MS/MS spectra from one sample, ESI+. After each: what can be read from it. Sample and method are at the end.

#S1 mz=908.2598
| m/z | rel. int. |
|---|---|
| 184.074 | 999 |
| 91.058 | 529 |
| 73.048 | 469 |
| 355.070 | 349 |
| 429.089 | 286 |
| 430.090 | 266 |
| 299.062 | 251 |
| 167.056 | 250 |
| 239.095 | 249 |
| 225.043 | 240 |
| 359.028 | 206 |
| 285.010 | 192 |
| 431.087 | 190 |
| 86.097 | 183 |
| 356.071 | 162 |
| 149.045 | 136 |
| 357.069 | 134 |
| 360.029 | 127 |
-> Reads as siloxane background ion. (p = 0.95). Eluted at 11.5 min.

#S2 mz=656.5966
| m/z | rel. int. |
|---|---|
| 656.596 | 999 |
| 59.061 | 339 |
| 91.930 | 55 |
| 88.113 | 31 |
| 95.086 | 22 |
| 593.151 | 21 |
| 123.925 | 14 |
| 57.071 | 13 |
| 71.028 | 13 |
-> Tentative composition C41H79NNaO3+. This ion alone may not settle the call. Eluted at 11.3 min.

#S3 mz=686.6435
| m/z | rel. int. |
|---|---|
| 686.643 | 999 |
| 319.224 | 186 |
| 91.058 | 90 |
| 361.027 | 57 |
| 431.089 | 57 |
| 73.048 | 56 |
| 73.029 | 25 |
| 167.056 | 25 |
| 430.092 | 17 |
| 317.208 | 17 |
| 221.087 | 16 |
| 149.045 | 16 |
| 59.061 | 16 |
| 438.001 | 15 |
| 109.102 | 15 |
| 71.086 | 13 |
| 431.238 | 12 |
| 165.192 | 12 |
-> Composition C43H85NNaO3+; not identified further. This ion alone may not settle the call. Eluted at 12.0 min.

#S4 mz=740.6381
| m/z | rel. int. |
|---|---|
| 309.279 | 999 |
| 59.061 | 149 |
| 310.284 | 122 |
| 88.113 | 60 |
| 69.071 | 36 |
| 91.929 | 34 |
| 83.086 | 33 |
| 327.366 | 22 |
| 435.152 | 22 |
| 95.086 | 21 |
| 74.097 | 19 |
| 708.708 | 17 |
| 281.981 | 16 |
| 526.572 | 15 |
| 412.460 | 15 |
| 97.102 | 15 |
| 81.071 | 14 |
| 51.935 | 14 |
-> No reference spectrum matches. No formula scored well. By mass alone: 88.113 C5H14N+, 59.061 C2H7N2+. Eluted at 11.0 min.

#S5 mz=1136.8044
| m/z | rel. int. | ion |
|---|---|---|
| 264.269 | 999 | C18H34N+ |
| 632.635 | 397 | C42H82NO2+ |
| 1118.794 | 129 | C60H112NO17+ |
| 633.638 | 114 |  |
| 252.269 | 108 | C17H34N+ |
| 282.280 | 101 | C18H36NO+ |
| 265.272 | 99 |  |
| 956.742 | 61 | C54H102NO12+ |
| 1119.796 | 56 |  |
| 82.066 | 56 | C5H8N+ |
| 614.624 | 55 |  |
| 794.686 | 27 |  |
| 95.086 | 26 |  |
| 368.389 | 23 |  |
| 81.071 | 21 |  |
| 957.735 | 21 |  |
| 93.070 | 15 |  |
| 97.029 | 13 |  |
-> C60H114NO18+; most likely C60H113NO18 as [M+H]+. No structure assigned. Class: Sphingolipids. (p = 0.97). Eluted at 11.2 min.
Possible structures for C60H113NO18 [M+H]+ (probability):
CCCCCCCCCCCCCC=CC(O)C(COC1OC(CO)C(OC2OC(CO)C(OC3OC(CO)C(O)C(O)C3O)C(O)C2O)C(O)C1O)NC(=O)CCCCCCCCCCCCCCCCCCCCCCC (0.22)
CCCCCCCCCCCCCC=CC(O)C(COC1OC(CO)C(O)C(OC2OC(CO)C(O)C(O)C2O)C1OC1OC(CO)C(O)C(O)C1O)NC(=O)CCCCCCCCCCCCCCCCCCCCCCC (0.11)
CCCCCCCCCCCCCC=CC(O)C(COC1OC(COC2OC(CO)C(OC3OC(CO)C(O)C(O)C3O)C(O)C2O)C(O)C(O)C1O)NC(=O)CCCCCCCCCCCCCCCCCCCCCCC (0.09)
iGb3Cer d18:1/24:0, CCCCCCCCCCCCCC=CC(O)C(COC1OC(CO)C(OC2OC(CO)C(O)C(OC3OC(CO)C(O)C(O)C3O)C2O)C(O)C1O)NC(=O)CCCCCCCCCCCCCCCCCCCCCCC (0.08)
not listed (0.50)

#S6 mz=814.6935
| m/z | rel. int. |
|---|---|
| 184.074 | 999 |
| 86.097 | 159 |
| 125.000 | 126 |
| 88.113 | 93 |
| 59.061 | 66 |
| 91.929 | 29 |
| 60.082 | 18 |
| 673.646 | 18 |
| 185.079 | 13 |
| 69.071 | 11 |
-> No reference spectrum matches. No formula scored well. By mass alone: 88.113 C5H14N+, 86.097 C5H12N+, 59.061 C2H7N2+. Eluted at 11.6 min.

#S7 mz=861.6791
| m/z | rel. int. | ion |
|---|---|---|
| 861.681 | 999 | precursor |
| 678.616 | 729 |  |
| 86.097 | 518 | C5H12N+ |
| 146.982 | 487 |  |
| 679.622 | 246 |  |
| 802.609 | 221 | C46H86NNaO6P+ |
| 184.074 | 190 |  |
| 91.936 | 88 |  |
| 71.074 | 76 |  |
| 786.606 | 42 |  |
| 652.587 | 41 |  |
| 454.960 | 36 |  |
| 106.117 | 36 |  |
| 215.184 | 36 |  |
| 284.954 | 35 |  |
| 95.087 | 32 | C7H11+ |
-> Probably SM 44:3;O2, C49H95N2O6P, as [M+Na]+. This ion alone may not settle the call. (p = 0.80). Eluted at 11.0 min.

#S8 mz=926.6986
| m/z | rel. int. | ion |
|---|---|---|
| 926.698 | 999 | precursor |
| 146.982 | 399 | C2H5NaO4P+ |
| 86.097 | 389 | C5H12N+ |
| 867.623 | 313 | C51H89NaO7P+ |
| 67.055 | 198 | C5H7+ |
| 69.071 | 164 | C5H9+ |
| 95.086 | 145 | C7H11+ |
| 184.073 | 93 |  |
| 109.101 | 79 | C8H13+ |
| 91.936 | 78 |  |
| 743.627 | 73 |  |
| 81.071 | 66 | C6H9+ |
| 83.086 | 53 | C6H11+ |
| 868.622 | 53 | C50H88NNaO7P+ |
| 71.074 | 42 |  |
| 71.086 | 35 | C5H11+ |
-> Probably PC O-46:6, C54H98NO7P, as [M+Na]+. This ion alone may not settle the call. (p = 0.80). Eluted at 11.2 min.

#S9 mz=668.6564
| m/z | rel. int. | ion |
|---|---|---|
| 650.645 | 999 | C42H84NO3+ |
| 60.045 | 928 | C2H6NO+ |
| 668.656 | 795 | precursor |
| 264.269 | 532 | C18H34N+ |
| 282.279 | 474 | C18H36NO+ |
| 300.290 | 349 | C18H38NO2+ |
| 651.649 | 314 |  |
| 88.113 | 165 | C5H14N+ |
| 95.086 | 163 | C7H11+ |
| 59.061 | 160 |  |
| 71.086 | 157 | C5H11+ |
| 368.389 | 135 | C24H50NO+ |
| 81.070 | 135 | C6H9+ |
| 318.301 | 133 | C18H40NO3+ |
| 265.277 | 122 |  |
| 57.071 | 117 | C4H9+ |
| 69.071 | 107 | C5H9+ |
| 83.086 | 105 | C6H11+ |
-> Probably Cer 42:0;O3, C42H85NO4, as [M+H]+. (p = 0.72). Eluted at 11.6 min.

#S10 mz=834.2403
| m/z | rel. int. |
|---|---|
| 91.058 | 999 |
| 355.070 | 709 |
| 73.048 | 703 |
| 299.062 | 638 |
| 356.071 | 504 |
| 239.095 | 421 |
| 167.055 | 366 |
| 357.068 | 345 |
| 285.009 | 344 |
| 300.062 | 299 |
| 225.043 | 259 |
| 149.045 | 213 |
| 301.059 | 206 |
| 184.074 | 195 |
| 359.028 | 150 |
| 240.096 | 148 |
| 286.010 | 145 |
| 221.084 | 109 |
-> Reads as siloxane background ion. (p = 0.95). Eluted at 11.2 min.

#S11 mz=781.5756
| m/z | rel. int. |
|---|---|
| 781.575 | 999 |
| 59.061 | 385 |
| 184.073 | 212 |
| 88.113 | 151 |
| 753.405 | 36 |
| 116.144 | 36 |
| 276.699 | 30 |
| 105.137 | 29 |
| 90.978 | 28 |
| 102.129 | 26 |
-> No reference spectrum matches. No formula scored well. By mass alone: 116.144 C7H18N+, 102.129 C6H16N+, 88.113 C5H14N+, 59.061 C2H7N2+. Eluted at 11.6 min.

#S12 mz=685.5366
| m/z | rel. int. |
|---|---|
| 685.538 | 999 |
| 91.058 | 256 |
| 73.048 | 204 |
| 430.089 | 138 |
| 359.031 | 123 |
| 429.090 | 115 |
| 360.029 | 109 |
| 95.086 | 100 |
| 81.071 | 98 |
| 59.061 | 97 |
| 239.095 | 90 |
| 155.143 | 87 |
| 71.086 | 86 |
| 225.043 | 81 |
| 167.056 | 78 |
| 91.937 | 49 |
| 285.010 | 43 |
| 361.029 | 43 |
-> Composition C41H74NaO6+; not identified further. This ion alone may not settle the call. Eluted at 11.1 min.

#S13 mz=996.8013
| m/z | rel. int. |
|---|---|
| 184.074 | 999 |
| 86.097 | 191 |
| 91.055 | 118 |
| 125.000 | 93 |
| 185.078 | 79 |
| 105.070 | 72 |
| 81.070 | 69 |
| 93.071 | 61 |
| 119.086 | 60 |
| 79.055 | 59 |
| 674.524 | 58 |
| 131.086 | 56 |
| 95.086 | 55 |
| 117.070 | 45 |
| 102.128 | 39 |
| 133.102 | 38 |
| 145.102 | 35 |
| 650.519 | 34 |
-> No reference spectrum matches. No formula scored well. By mass alone: 131.086 C10H11+, 119.086 C9H11+, 105.070 C8H9+, 95.086 C7H11+, 93.071 C7H9+, 91.055 C7H7+, 86.097 C5H12N+, 81.070 C6H9+, 79.055 C6H7+. Eluted at 12.3 min.

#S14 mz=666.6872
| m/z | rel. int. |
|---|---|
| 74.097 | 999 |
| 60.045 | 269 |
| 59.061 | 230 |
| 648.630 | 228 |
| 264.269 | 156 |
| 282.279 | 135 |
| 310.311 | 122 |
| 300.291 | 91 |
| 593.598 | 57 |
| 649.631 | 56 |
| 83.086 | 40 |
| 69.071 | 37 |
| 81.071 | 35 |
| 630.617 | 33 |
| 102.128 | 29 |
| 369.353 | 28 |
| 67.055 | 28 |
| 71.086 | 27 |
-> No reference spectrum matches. No formula scored well. By mass alone: 74.097 C4H12N+, 60.045 C2H6NO+, 59.061 C2H7N2+. Eluted at 11.2 min.

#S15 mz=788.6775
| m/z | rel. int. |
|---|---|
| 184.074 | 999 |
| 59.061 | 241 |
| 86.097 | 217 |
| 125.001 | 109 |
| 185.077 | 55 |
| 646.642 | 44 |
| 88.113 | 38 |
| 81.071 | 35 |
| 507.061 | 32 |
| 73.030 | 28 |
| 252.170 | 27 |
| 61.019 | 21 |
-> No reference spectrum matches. No formula scored well. By mass alone: 86.097 C5H12N+, 59.061 C2H7N2+. Eluted at 11.6 min.

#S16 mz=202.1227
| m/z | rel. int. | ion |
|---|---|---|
| 202.123 | 999 | precursor |
| 174.092 | 419 | C11H12NO+ |
| 175.095 | 36 |  |
| 173.084 | 16 |  |
| 102.092 | 12 |  |
| 145.089 | 10 |  |
| 159.011 | 7 |  |
-> Tentatively 6-ethoxy-2,4-dimethylquinoline, CCOc1ccc2nc(C)cc(C)c2c1 (C13H15NO, [M+H]+). (p = 0.66). Eluted at 11.3 min.
Possible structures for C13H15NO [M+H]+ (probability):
6-ethoxy-2,4-dimethylquinoline, CCOc1ccc2nc(C)cc(C)c2c1 (0.66)
not listed (0.34)

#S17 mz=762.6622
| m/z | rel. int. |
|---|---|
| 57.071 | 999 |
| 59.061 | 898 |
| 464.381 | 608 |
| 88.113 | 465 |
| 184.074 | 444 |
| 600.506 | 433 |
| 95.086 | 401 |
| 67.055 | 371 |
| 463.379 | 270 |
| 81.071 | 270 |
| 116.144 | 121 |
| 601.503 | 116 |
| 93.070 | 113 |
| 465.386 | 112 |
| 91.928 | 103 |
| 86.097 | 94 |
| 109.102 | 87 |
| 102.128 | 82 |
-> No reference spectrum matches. No formula scored well. By mass alone: 116.144 C7H18N+, 109.102 C8H13+, 102.128 C6H16N+, 95.086 C7H11+, 93.070 C7H9+, 88.113 C5H14N+, 86.097 C5H12N+, 81.071 C6H9+, 67.055 C5H7+, 59.061 C2H7N2+, 57.071 C4H9+. Eluted at 11.5 min.

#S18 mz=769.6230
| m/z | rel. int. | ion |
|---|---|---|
| 120.967 | 999 |  |
| 164.008 | 998 |  |
| 628.608 | 990 | C42H78NO2+ |
| 610.593 | 695 | C42H76NO+ |
| 262.253 | 576 | C18H32N+ |
| 95.086 | 380 | C7H11+ |
| 81.071 | 335 | C6H9+ |
| 67.055 | 310 | C5H7+ |
| 629.607 | 268 |  |
| 264.269 | 268 | C18H34N+ |
| 69.071 | 265 | C5H9+ |
| 184.074 | 235 | C5H15NO4P+ |
| 83.086 | 228 | C6H11+ |
| 93.070 | 211 | C7H9+ |
| 611.596 | 200 |  |
| 59.061 | 184 | C2H7N2+ |
| 109.102 | 175 | C8H13+ |
| 71.086 | 175 | C5H11+ |
-> Tentative composition C44H86N2O6P+. (p = 0.59). Eluted at 10.6 min.

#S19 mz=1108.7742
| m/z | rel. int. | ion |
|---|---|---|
| 264.269 | 999 | C18H34N+ |
| 604.603 | 436 |  |
| 1090.750 | 136 |  |
| 265.272 | 135 |  |
| 605.606 | 112 |  |
| 252.268 | 106 |  |
| 282.280 | 96 | C18H36NO+ |
| 928.693 | 64 |  |
| 586.592 | 58 |  |
| 236.238 | 57 | C16H30N+ |
| 82.066 | 51 | C5H8N+ |
| 1091.751 | 49 |  |
| 146.982 | 21 |  |
| 81.070 | 21 |  |
| 91.929 | 19 |  |
| 604.503 | 16 |  |
| 86.097 | 15 |  |
| 929.708 | 14 |  |
-> Tentatively CCCCCCCCCCCCCC=CC(O)C(COC1OC(COC2OC(CO)C(OC3OC(CO)C(O)C(O)C3O)C(O)C2O)C(O)C(O)C1O)NC(=O)CCCCCCCCCCCCCCCCCCCCC or a related isomer (C58H109NO18, [M+H]+). Class: Sphingolipids. (p = 0.53). Eluted at 10.8 min.
Possible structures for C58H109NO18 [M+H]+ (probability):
CCCCCCCCCCCCCC=CC(O)C(COC1OC(CO)C(OC2OC(CO)C(OC3OC(CO)C(O)C(O)C3O)C(O)C2O)C(O)C1O)NC(=O)CCCCCCCCCCCCCCCCCCCCC (0.23)
iGb3Cer d18:1/22:0, CCCCCCCCCCCCCC=CC(O)C(COC1OC(CO)C(OC2OC(CO)C(O)C(OC3OC(CO)C(O)C(O)C3O)C2O)C(O)C1O)NC(=O)CCCCCCCCCCCCCCCCCCCCC (0.11)
CCCCCCCCCCCCCC=CC(O)C(COC1OC(COC2OC(CO)C(OC3OC(CO)C(O)C(O)C3O)C(O)C2O)C(O)C(O)C1O)NC(=O)CCCCCCCCCCCCCCCCCCCCC (0.04)
not listed (0.62)

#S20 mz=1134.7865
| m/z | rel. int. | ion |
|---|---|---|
| 264.269 | 999 | C18H34N+ |
| 630.619 | 313 | C42H80NO2+ |
| 1116.779 | 139 | C60H110NO17+ |
| 252.269 | 102 | C17H34N+ |
| 282.279 | 100 | C18H36NO+ |
| 265.272 | 97 |  |
| 631.623 | 89 |  |
| 1117.779 | 55 |  |
| 82.066 | 54 | C5H8N+ |
| 954.722 | 51 |  |
| 612.611 | 45 |  |
| 81.071 | 19 |  |
| 955.719 | 19 |  |
| 95.086 | 19 |  |
| 792.675 | 18 |  |
| 93.071 | 15 |  |
-> C60H112NO18+; most likely C60H111NO18 as [M+H]+. No structure assigned. Class: Sphingolipids. (p = 0.99). Eluted at 10.8 min.
Possible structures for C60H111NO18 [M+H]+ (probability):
CCCCCCCCC=CCCCCCCCCCCCCCC(=O)NC(COC1OC(CO)C(OC2OC(CO)C(OC3OC(CO)C(O)C(O)C3O)C(O)C2O)C(O)C1O)C(O)C=CCCCCCCCCCCCCC (0.30)
iGb3Cer d18:1/24:1, CCCCCCCCC=CCCCCCCCCCCCCCC(=O)NC(COC1OC(CO)C(OC2OC(CO)C(O)C(OC3OC(CO)C(O)C(O)C3O)C2O)C(O)C1O)C(O)C=CCCCCCCCCCCCCC (0.12)
not listed (0.58)

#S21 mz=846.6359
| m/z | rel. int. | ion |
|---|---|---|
| 846.635 | 999 | precursor |
| 146.982 | 730 | C2H5NaO4P+ |
| 86.097 | 618 | C5H12N+ |
| 184.074 | 564 |  |
| 71.086 | 422 | C5H11+ |
| 787.562 | 409 | C45H81NaO7P+ |
| 85.102 | 247 | C6H13+ |
| 59.061 | 159 |  |
| 663.563 | 129 |  |
| 788.566 | 119 |  |
| 125.000 | 82 |  |
| 71.074 | 81 |  |
| 81.071 | 55 | C6H9+ |
| 91.930 | 30 |  |
| 664.579 | 29 |  |
| 69.071 | 28 |  |
| 185.078 | 23 |  |
| 95.087 | 23 |  |
-> Tentative composition C48H90NNaO7P+. (p = 0.58). Eluted at 10.8 min.

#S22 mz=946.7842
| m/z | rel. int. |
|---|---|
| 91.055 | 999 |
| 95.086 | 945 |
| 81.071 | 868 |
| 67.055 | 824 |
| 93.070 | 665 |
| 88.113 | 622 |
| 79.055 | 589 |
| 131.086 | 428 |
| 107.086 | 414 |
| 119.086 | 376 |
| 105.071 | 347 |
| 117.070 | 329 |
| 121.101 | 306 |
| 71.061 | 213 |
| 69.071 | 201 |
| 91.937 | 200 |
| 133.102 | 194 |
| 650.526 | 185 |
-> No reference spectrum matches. No formula scored well. By mass alone: 133.102 C10H13+, 131.086 C10H11+, 121.101 C9H13+, 119.086 C9H11+, 117.070 C9H9+, 107.086 C8H11+, 105.071 C8H9+, 95.086 C7H11+, 93.070 C7H9+, 91.055 C7H7+, 88.113 C5H14N+, 81.071 C6H9+, 79.055 C6H7+, 71.061 C3H7N2+, 69.071 C5H9+, 67.055 C5H7+. Possible markers: 91.055 (benzyl or tropylium). Eluted at 12.2 min.

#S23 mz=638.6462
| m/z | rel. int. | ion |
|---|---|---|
| 620.634 | 999 | C41H82NO2+ |
| 638.647 | 632 | precursor |
| 284.295 | 475 | C18H38NO+ |
| 59.061 | 411 |  |
| 266.285 | 400 | C18H36N+ |
| 621.639 | 379 |  |
| 354.373 | 327 | C23H48NO+ |
| 95.086 | 226 | C7H11+ |
| 60.045 | 210 | C2H6NO+ |
| 81.071 | 207 | C6H9+ |
| 67.055 | 187 | C5H7+ |
| 83.086 | 95 | C6H11+ |
| 88.113 | 94 | C5H14N+ |
| 97.102 | 85 | C7H13+ |
| 70.066 | 78 | C4H8N+ |
| 602.625 | 67 | C41H80NO+ |
| 302.304 | 64 |  |
| 265.273 | 64 |  |
-> A weak lead: Cer 41:0;O2, C41H83NO3, [M+H]+. (p = 0.61). Eluted at 11.8 min.

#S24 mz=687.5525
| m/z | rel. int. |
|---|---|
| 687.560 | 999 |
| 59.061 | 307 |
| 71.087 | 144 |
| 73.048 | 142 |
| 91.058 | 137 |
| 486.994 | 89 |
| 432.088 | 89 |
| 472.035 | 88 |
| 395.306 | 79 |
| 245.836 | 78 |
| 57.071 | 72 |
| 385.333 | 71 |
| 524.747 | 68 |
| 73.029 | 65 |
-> Composition C41H76NaO6+; not identified further. This ion alone may not settle the call. Eluted at 11.5 min.

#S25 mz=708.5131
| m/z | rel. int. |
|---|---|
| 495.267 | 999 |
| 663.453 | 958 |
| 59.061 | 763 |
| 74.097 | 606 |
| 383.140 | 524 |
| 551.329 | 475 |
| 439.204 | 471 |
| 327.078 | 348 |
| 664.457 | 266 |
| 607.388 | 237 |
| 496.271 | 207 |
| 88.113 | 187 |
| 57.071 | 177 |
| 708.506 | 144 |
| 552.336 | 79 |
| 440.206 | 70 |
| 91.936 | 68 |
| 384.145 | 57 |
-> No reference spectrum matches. No formula scored well. By mass alone: 88.113 C5H14N+, 74.097 C4H12N+, 59.061 C2H7N2+, 57.071 C4H9+. Eluted at 11.3 min.

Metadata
Organism: Homo sapiens
Sample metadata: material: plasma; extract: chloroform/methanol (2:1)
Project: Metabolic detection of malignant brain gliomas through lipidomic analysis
Tags: Malignant brain gliomas, Lipidomics
